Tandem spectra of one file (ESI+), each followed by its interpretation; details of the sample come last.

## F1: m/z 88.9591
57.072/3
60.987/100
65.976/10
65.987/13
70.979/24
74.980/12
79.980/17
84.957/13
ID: Likely inorganic or metal-containing ion. Confidence 0.80. Observed at 5.0 min.

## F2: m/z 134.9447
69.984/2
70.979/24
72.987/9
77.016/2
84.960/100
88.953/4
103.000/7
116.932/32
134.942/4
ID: Likely inorganic or metal-containing ion. Confidence 0.80. Observed at 4.8 min.

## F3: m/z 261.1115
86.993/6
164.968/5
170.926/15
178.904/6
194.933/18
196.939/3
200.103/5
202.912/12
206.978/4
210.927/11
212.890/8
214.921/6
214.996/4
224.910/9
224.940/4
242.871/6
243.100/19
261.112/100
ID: Tentative composition C15H17O4+. This scan alone may not settle the call. Observed at 4.7 min.

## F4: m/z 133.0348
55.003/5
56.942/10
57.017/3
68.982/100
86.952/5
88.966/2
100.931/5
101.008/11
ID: Probably not a sample metabolite as such: magnesium adduct ion, MgC3H9O4+. Confidence 0.74. Observed at 6.4 min.

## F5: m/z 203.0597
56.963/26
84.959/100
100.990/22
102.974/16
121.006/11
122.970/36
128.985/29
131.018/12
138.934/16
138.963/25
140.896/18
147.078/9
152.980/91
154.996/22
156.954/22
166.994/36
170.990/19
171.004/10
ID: No confident formula. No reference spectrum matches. Observed at 6.2 min.

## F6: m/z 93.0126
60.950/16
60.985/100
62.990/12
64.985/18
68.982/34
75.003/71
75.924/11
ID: Tentative composition CH5N2OS+. This scan alone may not settle the call. Observed at 4.7 min.

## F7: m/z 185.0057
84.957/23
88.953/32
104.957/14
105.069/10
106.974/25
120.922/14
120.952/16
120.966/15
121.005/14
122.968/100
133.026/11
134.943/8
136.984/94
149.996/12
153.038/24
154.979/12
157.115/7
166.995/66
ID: Likely inorganic or metal-containing ion. Confidence 0.80. Observed at 5.4 min.

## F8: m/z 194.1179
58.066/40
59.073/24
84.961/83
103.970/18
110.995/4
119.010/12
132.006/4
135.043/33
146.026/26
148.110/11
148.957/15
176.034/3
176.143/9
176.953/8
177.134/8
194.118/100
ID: Ion C11H16NO2+, likely [M+H]+ of C11H15NO2; structure open. Observed at 5.5 min.

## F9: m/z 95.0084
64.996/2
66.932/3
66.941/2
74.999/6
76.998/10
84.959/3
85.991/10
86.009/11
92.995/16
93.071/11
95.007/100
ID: Neutral losses: H2O to 76.998. No confident formula. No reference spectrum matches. Observed at 6.4 min.

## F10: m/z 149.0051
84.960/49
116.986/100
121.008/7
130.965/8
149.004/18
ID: Likely inorganic or metal-containing ion. Confidence 0.80. Observed at 5.2 min.

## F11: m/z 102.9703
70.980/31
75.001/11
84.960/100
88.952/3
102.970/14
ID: Likely inorganic or metal-containing ion. Confidence 0.80. Observed at 6.5 min.

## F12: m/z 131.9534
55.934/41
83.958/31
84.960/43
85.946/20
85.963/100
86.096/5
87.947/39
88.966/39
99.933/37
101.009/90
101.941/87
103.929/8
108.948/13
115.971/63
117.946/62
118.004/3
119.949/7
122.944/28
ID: Likely inorganic or metal-containing ion. This scan alone may not settle the call. Confidence 0.78. Observed at 5.6 min.

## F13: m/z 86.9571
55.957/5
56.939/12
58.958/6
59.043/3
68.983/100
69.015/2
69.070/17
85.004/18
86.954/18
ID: Likely inorganic or metal-containing ion. This scan alone may not settle the call. Confidence 0.70. Observed at 6.6 min.

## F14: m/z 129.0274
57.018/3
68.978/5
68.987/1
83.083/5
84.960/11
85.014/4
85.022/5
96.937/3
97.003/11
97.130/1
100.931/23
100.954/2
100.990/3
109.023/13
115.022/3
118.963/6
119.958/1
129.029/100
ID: Likely inorganic or metal-containing ion. Confidence 0.80. Observed at 6.5 min.

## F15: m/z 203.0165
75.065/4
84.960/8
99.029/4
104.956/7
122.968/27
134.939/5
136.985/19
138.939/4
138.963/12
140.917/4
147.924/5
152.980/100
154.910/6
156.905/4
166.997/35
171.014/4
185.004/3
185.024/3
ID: Likely inorganic or metal-containing ion. Confidence 0.80. Observed at 5.0 min.

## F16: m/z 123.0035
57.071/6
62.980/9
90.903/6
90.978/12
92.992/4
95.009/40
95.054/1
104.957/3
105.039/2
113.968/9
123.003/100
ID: Likely inorganic or metal-containing ion. Confidence 0.80. Observed at 6.2 min.

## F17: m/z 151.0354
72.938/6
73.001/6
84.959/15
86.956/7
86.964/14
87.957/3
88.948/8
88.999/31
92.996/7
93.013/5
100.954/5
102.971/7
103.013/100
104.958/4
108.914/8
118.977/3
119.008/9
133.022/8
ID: Ranked ion formulas (unconfirmed): C3H7N2O5+ (score 0.39, explains 26%). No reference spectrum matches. Observed at 5.9 min.

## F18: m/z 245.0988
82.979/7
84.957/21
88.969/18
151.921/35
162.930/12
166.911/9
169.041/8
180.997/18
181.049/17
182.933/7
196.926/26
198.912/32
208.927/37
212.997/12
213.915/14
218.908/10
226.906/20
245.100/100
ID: Tentative composition C9H18NaO6+. This ion alone may not settle the call. Some main peaks are unassigned, so the spectrum may be mixed. Observed at 5.8 min.

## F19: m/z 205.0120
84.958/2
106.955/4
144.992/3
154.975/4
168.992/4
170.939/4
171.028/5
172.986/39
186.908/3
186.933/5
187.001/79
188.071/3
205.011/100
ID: Neutral losses: H2O to 187.001, CH4O to 172.986. Ranked ion formulas (unconfirmed): C3H10O8P+ (score 0.73, explains 46%). Top candidate: [M+H]+ of C3H9O8P. If C3H10O8P+: fragment formulas: 187.001 C3H8O7P+, 172.986 C2H6O7P+, 154.975 C2H4O6P+. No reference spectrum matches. Observed at 6.5 min.

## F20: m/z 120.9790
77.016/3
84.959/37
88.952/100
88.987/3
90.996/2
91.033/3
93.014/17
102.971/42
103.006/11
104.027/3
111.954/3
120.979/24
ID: Neutral losses: CH4O to 88.952, 2 H2O to 84.959. No confident formula. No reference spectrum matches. Observed at 5.8 min.

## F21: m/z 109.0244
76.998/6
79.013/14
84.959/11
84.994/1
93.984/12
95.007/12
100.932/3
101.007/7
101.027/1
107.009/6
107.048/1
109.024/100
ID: Neutral losses: CH2O to 79.013, CH4O to 76.998. No confident formula. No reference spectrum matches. Observed at 4.9 min.

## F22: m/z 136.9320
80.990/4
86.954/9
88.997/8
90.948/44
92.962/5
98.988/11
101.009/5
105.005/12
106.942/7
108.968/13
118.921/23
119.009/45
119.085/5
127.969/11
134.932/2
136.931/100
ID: Likely inorganic or metal-containing ion. Confidence 0.80. Observed at 6.0 min.

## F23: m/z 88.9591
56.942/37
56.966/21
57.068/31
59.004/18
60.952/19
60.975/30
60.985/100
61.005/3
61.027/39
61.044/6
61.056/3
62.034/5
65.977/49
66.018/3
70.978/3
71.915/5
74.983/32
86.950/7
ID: Likely inorganic or metal-containing ion. Confidence 0.80. Observed at 5.8 min.

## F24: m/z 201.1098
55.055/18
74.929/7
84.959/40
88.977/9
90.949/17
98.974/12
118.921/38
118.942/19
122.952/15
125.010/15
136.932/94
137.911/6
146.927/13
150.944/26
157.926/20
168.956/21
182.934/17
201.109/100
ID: Likely inorganic or metal-containing ion. This scan alone may not settle the call. Confidence 0.74. Observed at 6.7 min.

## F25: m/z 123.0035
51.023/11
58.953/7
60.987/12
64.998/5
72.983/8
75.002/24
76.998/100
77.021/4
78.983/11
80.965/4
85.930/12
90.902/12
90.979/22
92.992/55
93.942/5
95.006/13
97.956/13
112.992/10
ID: Neutral losses: CH2O to 92.992, CH2O2 to 76.998. No confident formula. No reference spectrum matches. Observed at 4.7 min.

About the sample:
MS platform: 6545 Q-TOF LC/MS
Run type: blank
Title: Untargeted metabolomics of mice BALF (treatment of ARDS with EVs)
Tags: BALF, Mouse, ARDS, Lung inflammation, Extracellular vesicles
